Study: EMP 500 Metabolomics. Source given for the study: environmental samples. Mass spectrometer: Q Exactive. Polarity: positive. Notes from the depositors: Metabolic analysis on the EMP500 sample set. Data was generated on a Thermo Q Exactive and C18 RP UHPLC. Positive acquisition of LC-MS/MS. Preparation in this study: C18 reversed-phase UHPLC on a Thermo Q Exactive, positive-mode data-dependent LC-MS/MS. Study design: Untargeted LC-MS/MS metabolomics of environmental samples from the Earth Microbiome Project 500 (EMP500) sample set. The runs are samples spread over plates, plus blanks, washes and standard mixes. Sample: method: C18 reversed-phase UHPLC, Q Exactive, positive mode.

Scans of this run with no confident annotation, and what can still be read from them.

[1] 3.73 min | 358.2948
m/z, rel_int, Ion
67.055, 174, C5H7+
79.054, 143, C6H7+
81.070, 289, C6H9+
93.070, 217, C7H9+
95.085, 199, C7H11+
107.085, 180, C8H11+
121.101, 182, C9H13+
123.080, 999, C8H11O+
285.039, 238, 
286.042, 861, 
291.195, 193, 
304.052, 228, 
326.079, 197, 
340.053, 324, 
Call: Ion formula C20H40NO4+; adduct and structure open. Likely class: Fatty Acyls. A better scan would help confirm this.

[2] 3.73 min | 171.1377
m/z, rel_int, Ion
55.055, 348, C4H7+ (C6H12O2 lost)
69.070, 743, C5H9+ (C5H10O2 lost)
71.086, 508, C5H11+ (C5H8O2 lost)
72.045, 588, 
83.049, 109, C5H7O+ (C5H12O lost)
83.086, 341, C6H11+ (C4H8O2 lost)
88.953, 252, 
89.071, 999, 
97.101, 189, C7H13+ (C3H6O2 lost)
99.080, 414, C6H11O+ (C4H8O lost)
100.112, 244, 
139.112, 304, C9H15O+ (CH4O lost)
142.146, 111, 
171.137, 481, C10H19O2+ precursor
Call: Ion C10H19O2+, likely [M+H]+ of C10H18O2; structure open.

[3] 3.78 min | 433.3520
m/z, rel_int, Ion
57.070, 351, C4H9+
67.055, 440, C5H7+
69.070, 304, C5H9+
71.086, 316, C5H11+
81.070, 802, C6H9+
83.086, 324, C6H11+
93.070, 359, C7H9+
95.086, 795, C7H11+
107.086, 340, C8H11+
109.101, 491, C8H13+
121.101, 488, C9H13+
135.117, 412, C10H15+
361.310, 999, C24H41O2+ (H8O4 lost)
379.321, 773, C24H43O3+ (3 H2O lost)
Call: Ion C24H49O6+, likely [M+H]+ of C24H48O6; structure open.
Structure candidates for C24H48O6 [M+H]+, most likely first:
  CCCCCCCC(O)C(O)CCC(O)C(O)CCCCCCCCCCC(=O)O (in silico) 6%
  Tetrasclerol F, CCCCCCCCCC(O)C(O)CCC(O)C(O)CCCCCCCCC(=O)O 4%
  none of these 90%

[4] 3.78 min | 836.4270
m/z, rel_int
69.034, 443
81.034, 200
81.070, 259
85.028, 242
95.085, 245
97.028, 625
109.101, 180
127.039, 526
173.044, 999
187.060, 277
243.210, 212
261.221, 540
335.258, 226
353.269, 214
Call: Small ions: 127.039 C6H7O3+, 109.101 C8H13+, 97.028 C5H5O2+, 95.085 C7H11+, 85.028 C4H5O2+, 81.070 C6H9+, 81.034 C5H5O+, 69.034 C4H5O+. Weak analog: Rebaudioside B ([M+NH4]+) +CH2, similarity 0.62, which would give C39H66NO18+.

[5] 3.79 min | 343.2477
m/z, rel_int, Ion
67.055, 435, C5H7+
71.086, 379, C5H11+
81.034, 313, C5H5O+
83.086, 351, C6H11+
99.080, 306, C6H11O+
109.101, 775, C8H13+
125.096, 311, C8H13O+
139.112, 316, C9H15O+
155.107, 412, C9H15O2+ (C10H20O3 lost)
157.122, 303, C9H17O2+ (C10H18O3 lost)
173.117, 999, C9H17O3+ (C10H18O2 lost)
193.122, 608, 
211.133, 304, C12H19O3+ (C7H16O2 lost)
293.210, 811, C18H29O3+ (CH6O2 lost)
Call: Tentatively the lipid FA 18:2;O3 methyl ester (C19H34O5, [M+H]+).

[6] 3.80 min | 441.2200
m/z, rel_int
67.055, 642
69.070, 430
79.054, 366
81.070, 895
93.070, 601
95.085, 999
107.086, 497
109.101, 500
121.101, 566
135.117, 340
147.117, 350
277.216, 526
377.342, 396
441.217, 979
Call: Small ions: 147.117 C11H15+, 135.117 C10H15+, 121.101 C9H13+, 109.101 C8H13+, 107.086 C8H11+, 95.085 C7H11+, 93.070 C7H9+, 81.070 C6H9+, 79.054 C6H7+, 69.070 C5H9+, 67.055 C5H7+. Tentative formulas, best first: C25H33N2O3S+ (95% of fragment height).

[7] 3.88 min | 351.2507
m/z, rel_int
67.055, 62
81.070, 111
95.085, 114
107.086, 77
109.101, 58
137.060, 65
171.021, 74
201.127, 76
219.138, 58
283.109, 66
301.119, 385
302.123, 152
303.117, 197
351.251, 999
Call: Best ion formula, uncertain: C21H35O4+. A better scan would help confirm this.

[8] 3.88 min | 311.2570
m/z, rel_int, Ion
67.055, 399, C5H7+
71.086, 999, C5H11+
81.070, 669, C6H9+
95.086, 560, C7H11+
97.101, 199, C7H13+
99.080, 900, C6H11O+
107.085, 195, C8H11+
109.101, 266, C8H13+
125.096, 181, C8H13O+ (C11H22O2 lost)
147.117, 379, C11H15+ (C8H20O3 lost)
163.148, 180, C12H19+ (C7H16O3 lost)
243.211, 178, C18H27+ (CH8O3 lost)
261.221, 224, C18H29O+ (CH6O2 lost)
279.231, 565, C18H31O2+ (CH4O lost)
Call: Tentatively the lipid FA 18:2;O methyl ester (C19H34O3, [M+H]+).

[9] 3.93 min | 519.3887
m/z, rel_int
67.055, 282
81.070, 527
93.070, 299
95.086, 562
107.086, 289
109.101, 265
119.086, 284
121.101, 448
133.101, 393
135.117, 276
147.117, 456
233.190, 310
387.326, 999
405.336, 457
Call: Tentative formulas, best first: C28H55O8+ (100% of fragment height). The first would be C28H54O8 as [M+H]+. Assuming C28H55O8+: assigned ions: 405.336 C26H45O3+, 387.326 C26H43O2+, 233.190 C16H25O+, 147.117 C11H15+, 135.117 C10H15+, 133.101 C10H13+, 121.101 C9H13+, 119.086 C9H11+, 109.101 C8H13+, 107.086 C8H11+, 95.086 C7H11+, 93.070 C7H9+, 81.070 C6H9+, 67.055 C5H7+.

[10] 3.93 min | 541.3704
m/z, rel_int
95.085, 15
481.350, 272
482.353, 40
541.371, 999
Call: Neutral losses: C2H4O2 to 481.350. Small ions: 95.085 C7H11+.

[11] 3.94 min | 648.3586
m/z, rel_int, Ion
67.055, 161, C5H7+
69.034, 384, C4H5O+
81.070, 277, C6H9+
95.085, 265, C7H11+
97.028, 363, C5H5O2+
121.101, 159, C9H13+
127.039, 311, C6H7O3+
173.044, 582, C7H9O5+
187.060, 178, C8H11O5+
217.195, 551, C16H25+
235.206, 602, C16H27O+
309.242, 417, C19H33O3+
335.219, 999, 
336.222, 295, 
Call: Ion C31H54NO13+, likely [M+NH4]+ of C31H50O13; structure open.

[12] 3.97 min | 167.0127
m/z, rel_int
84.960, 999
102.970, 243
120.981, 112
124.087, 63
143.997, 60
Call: Likely inorganic or metal-containing ion.

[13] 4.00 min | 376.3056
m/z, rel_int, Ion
67.055, 316, C5H7+
71.049, 667, C4H7O+
81.070, 343, C6H9+
97.101, 234, C7H13+
99.080, 232, C6H11O+
109.101, 499, C8H13+
125.096, 362, C8H13O+
155.107, 462, C9H15O2+
173.117, 999, C9H17O3+
177.127, 234, C12H17O+ (C8H25NO4 lost)
187.133, 680, C10H19O3+ (C10H23NO2 lost)
203.128, 293, C10H19O4+ (C10H23NO lost)
241.179, 311, 
277.216, 266, C18H29O2+ (C2H13NO3 lost)
Call: Ion C20H42NO5+, likely [M+NH4]+ of C20H38O5; structure open. Likely class: Fatty Acyls.

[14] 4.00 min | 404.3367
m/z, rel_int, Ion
67.055, 512, C5H7+
81.070, 816, C6H9+
83.086, 419, C6H11+
93.070, 390, C7H9+
95.086, 999, C7H11+
107.086, 421, C8H11+
109.101, 882, C8H13+
111.080, 903, C7H11O+
121.101, 452, C9H13+
125.096, 385, C8H13O+
137.096, 375, C9H13O+
173.117, 745, C9H17O3+
187.133, 387, C10H19O3+
277.216, 378, 
Call: Ion C22H46NO5+, likely [M+NH4]+ of C22H42O5; structure open.

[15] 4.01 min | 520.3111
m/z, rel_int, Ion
67.055, 271, C5H7+
81.070, 519, C6H9+
95.085, 563, C7H11+
109.101, 267, C8H13+
121.101, 238, C9H13+
123.117, 227, C9H15+
133.101, 237, C10H13+
135.117, 280, C10H15+
137.132, 259, C10H17+
151.148, 202, C11H19+
161.132, 210, C12H17+
217.195, 999, C16H25+
235.206, 842, C16H27O+
309.242, 443, C19H33O3+
Call: Best ion formula, uncertain: C29H46NO5S+. A better scan would help confirm this.

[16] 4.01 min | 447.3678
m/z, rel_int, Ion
57.070, 243, C4H9+
67.055, 376, C5H7+
69.070, 290, C5H9+
71.086, 233, C5H11+
81.070, 664, C6H9+
83.086, 230, C6H11+
93.070, 342, C7H9+
95.086, 839, C7H11+
107.085, 342, C8H11+
109.101, 371, C8H13+
121.101, 498, C9H13+
135.117, 414, C10H15+
375.326, 999, C25H43O2+ (H8O4 lost)
393.337, 677, C25H45O3+ (3 H2O lost)
Call: Ion C25H51O6+, likely [M+H]+ of C25H50O6; structure open. A better scan would help confirm this.

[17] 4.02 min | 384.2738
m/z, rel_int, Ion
67.055, 274, C5H7+
69.070, 239, C5H9+
79.054, 202, C6H7+
81.070, 458, C6H9+
93.070, 446, C7H9+
95.086, 374, C7H11+
107.086, 297, C8H11+
109.065, 284, C7H9O+
109.101, 238, C8H13+
121.101, 467, C9H13+
135.117, 203, C10H15+
277.216, 999, C18H29O2+ (C3H9NO3 lost)
289.179, 226, C18H25O3+ (C3H13NO2 lost)
313.192, 218, 
Call: Best ion formula, uncertain: C21H38NO5+.

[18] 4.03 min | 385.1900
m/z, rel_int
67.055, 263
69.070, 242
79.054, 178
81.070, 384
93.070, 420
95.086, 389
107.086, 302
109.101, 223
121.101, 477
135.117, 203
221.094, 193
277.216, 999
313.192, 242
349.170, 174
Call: Neutral losses: 2 H2O to 349.170. Small ions: 135.117 C10H15+, 121.101 C9H13+, 109.101 C8H13+, 107.086 C8H11+, 95.086 C7H11+, 93.070 C7H9+, 81.070 C6H9+, 79.054 C6H7+, 69.070 C5H9+, 67.055 C5H7+. Tentative formulas, best first: C21H31NaO3P+ (100% of fragment height).

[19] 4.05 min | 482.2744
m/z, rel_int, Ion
57.034, 154, C3H5O+
67.055, 193, C5H7+
79.054, 319, C6H7+
81.070, 171, C6H9+
91.054, 199, C7H7+
93.070, 350, C7H9+
95.086, 165, C7H11+
103.039, 271, C4H7O3+
105.070, 160, C8H9+
107.086, 123, C8H11+
119.086, 130, C9H11+
121.101, 221, C9H13+
133.101, 119, C10H13+
333.206, 999, C20H29O4+ (C5H11NO4 lost)
Call: Ion C25H40NO8+, likely [M+NH4]+ of C25H36O8; structure open.

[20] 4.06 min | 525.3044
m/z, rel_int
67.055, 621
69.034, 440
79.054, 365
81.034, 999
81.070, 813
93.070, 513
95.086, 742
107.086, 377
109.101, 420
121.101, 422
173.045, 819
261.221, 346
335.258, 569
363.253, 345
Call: Neutral losses: C6H10O5 to 363.253. Tentative formulas, best first: C28H45O9+ (100% of fragment height). Assuming C28H45O9+: assigned ions: 363.253 C22H35O4+, 335.258 C21H35O3+, 261.221 C18H29O+, 173.045 C7H9O5+, 121.101 C9H13+, 109.101 C8H13+, 107.086 C8H11+, 95.086 C7H11+, 93.070 C7H9+, 81.070 C6H9+, 81.034 C5H5O+, 79.054 C6H7+, 69.034 C4H5O+, 67.055 C5H7+.

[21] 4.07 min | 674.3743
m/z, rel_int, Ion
67.055, 360, C5H7+
69.034, 733, C4H5O+
81.070, 553, C6H9+
95.086, 527, C7H11+
97.028, 702, C5H5O2+
109.101, 338, C8H13+
121.101, 359, C9H13+
127.039, 515, C6H7O3+
135.117, 322, C10H15+
149.133, 296, C11H17+
173.044, 982, C7H9O5+
243.211, 367, C18H27+
261.221, 999, C18H29O+
335.258, 443, C21H35O3+
Call: Ion C33H56NO13+, likely [M+NH4]+ of C33H52O13; structure open.

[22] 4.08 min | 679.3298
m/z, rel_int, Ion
123.042, 53, C5H8NaO2+
169.047, 38, C6H10NaO4+
227.053, 48, C8H12NaO6+
245.063, 134, C8H14NaO7+
301.089, 42, C11H18NaO8+
345.080, 66, 
403.245, 70, C22H36NaO5+
537.305, 57, 
579.314, 739, 
580.318, 126, 
679.331, 999, C33H52NaO13+ precursor
Call: Ion C33H52NaO13+, likely [M+Na]+ of C33H52O13; structure open. This ion alone may not settle the call.

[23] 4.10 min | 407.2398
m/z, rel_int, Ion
67.055, 64, C5H7+
69.070, 174, C5H9+
71.086, 74, C5H11+
81.070, 105, C6H9+
83.086, 95, C6H11+
93.070, 63, C7H9+
95.085, 88, C7H11+
107.085, 84, C8H11+
121.101, 67, C9H13+
269.136, 61, C12H22NaO5+ (C9H14O lost)
335.218, 90, C18H32NaO4+ (C3H4O2 lost)
389.230, 395, C21H34NaO5+ (H2O lost)
389.283, 60, 
407.241, 999, C21H36NaO6+ precursor
Call: Best ion formula, uncertain: C21H36NaO6+.

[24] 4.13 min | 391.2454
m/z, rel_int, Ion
55.055, 8, C4H7+
57.070, 12, C4H9+
69.070, 8, C5H9+
71.086, 17, C5H11+
81.070, 10, C6H9+
83.086, 9, C6H11+
93.070, 7, C7H9+
95.086, 10, C7H11+
109.101, 8, C8H13+
149.023, 101, C8H5O3+
167.034, 11, C8H7O4+
173.117, 9, C9H17O3+
317.208, 8, C18H30NaO3+ (C3H6O2 lost)
391.246, 999, C21H36NaO5+ precursor
Call: Ion C21H36NaO5+, likely [M+Na]+ of C21H36O5; structure open.

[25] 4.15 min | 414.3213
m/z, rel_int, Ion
71.086, 189, C5H11+
81.070, 193, C6H9+
93.070, 134, C7H9+
95.086, 137, C7H11+
99.081, 141, C6H11O+
107.086, 110, C8H11+
119.086, 126, C9H11+
121.101, 149, C9H13+
135.117, 187, C10H15+
179.143, 635, C12H19O+
277.216, 341, 
351.253, 999, C21H35O4+ (C2H9NO lost)
352.256, 115, 
379.247, 99, 
Call: Ion C23H44NO5+, likely [M+NH4]+ of C23H40O5; structure open.

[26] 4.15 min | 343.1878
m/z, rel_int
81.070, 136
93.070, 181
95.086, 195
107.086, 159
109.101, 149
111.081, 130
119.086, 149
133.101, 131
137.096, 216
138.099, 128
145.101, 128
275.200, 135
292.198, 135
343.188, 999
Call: Small ions: 145.101 C11H13+, 137.096 C9H13O+, 133.101 C10H13+, 119.086 C9H11+, 111.081 C7H11O+, 109.101 C8H13+, 107.086 C8H11+, 95.086 C7H11+, 93.070 C7H9+, 81.070 C6H9+. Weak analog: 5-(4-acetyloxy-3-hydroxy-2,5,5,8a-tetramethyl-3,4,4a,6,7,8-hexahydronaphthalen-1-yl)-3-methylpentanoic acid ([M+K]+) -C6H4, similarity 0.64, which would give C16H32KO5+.

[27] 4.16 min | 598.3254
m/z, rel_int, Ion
67.055, 307, C5H7+
81.070, 490, C6H9+
83.086, 190, C6H11+
95.086, 539, C7H11+
109.101, 416, C8H13+
121.101, 293, C9H13+
123.117, 203, C9H15+
135.117, 183, C10H15+
149.133, 183, C11H17+
161.133, 219, C12H17+
175.148, 189, C13H19+
245.226, 774, C18H29+
263.237, 999, C18H31O+
337.273, 638, C21H37O3+
Call: Tentatively the lipid SQMG 18:2 (C27H48O11S, [M+NH4]+).

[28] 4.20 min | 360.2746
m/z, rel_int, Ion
67.055, 766, C5H7+
81.070, 795, C6H9+
83.086, 625, C6H11+
93.070, 556, C7H9+
95.086, 999, C7H11+
107.085, 506, C8H11+
109.101, 902, C8H13+
121.101, 611, C9H13+
125.096, 647, C8H13O+
133.101, 439, C10H13+
139.112, 633, C9H15O+
173.118, 860, C9H17O3+ (C10H21NO2 lost)
279.159, 588, 
293.211, 663, C18H29O3+ (CH9NO2 lost)
Call: Tentatively the lipid FA 18:2;O3 methyl ester (C19H34O5, [M+NH4]+).

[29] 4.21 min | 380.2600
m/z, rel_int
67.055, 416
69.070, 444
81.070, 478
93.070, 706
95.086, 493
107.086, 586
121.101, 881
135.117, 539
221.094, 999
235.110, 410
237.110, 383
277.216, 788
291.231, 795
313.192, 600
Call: Small ions: 135.117 C10H15+, 121.101 C9H13+, 107.086 C8H11+, 95.086 C7H11+, 93.070 C7H9+, 81.070 C6H9+, 69.070 C5H9+, 67.055 C5H7+.
